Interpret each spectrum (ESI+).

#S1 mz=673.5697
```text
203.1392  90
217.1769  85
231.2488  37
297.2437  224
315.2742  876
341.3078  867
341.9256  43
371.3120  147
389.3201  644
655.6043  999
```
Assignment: Ion formula C43H77O5+; adduct and structure open. A better scan would help confirm this. Some main peaks are unassigned, so the spectrum may be mixed. Retention time: 3757 s.

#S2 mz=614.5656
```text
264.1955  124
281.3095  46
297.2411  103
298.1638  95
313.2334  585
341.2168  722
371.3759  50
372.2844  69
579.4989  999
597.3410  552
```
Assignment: Best ion formula, uncertain: C37H76NO5+. A better scan would help confirm this. Some main peaks are unassigned, so the spectrum may be mixed. Retention time: 3759 s.

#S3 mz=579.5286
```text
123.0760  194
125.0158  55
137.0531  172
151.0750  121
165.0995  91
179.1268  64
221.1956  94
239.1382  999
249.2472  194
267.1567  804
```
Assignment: Ion formula C37H71O4+; adduct and structure open. A better scan would help confirm this. Retention time: 3760 s.

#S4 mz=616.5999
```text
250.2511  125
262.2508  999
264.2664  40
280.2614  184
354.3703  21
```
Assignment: Tentatively the lipid Cer 41:2;O2 (C41H79NO3, [M+H-H2O]+). Estimated probability 0.57. Retention time: 3760 s.
Annotated peaks: 280.2614: C18H34NO+; 262.2508: C18H32N+; 250.2511: C17H32N+

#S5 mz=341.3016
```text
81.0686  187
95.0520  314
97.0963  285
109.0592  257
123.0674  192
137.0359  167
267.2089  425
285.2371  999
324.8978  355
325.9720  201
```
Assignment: Ion formula C21H41O3+; adduct and structure open. A better scan would help confirm this. Some main peaks are unassigned, so the spectrum may be mixed. Retention time: 3763 s.

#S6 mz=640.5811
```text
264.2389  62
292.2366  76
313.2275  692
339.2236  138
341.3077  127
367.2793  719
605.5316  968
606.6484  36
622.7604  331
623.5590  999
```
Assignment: Best ion formula, uncertain: C39H78NO5+. Retention time: 3766 s.

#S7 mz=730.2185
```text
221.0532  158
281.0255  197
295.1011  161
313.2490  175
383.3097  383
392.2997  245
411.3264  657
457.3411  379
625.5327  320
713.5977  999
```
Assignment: Reads as siloxane background ion. A better scan would help confirm this. Estimated probability 0.93. Retention time: 3769 s.

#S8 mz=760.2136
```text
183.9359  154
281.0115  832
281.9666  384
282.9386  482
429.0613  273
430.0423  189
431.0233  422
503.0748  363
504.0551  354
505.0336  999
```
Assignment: Reads as siloxane background ion. A better scan would help confirm this. Estimated probability 0.93. Retention time: 3770 s.

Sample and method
Sample origin: Mus musculus
Material: lung
Strain: C57BL/6J
Method: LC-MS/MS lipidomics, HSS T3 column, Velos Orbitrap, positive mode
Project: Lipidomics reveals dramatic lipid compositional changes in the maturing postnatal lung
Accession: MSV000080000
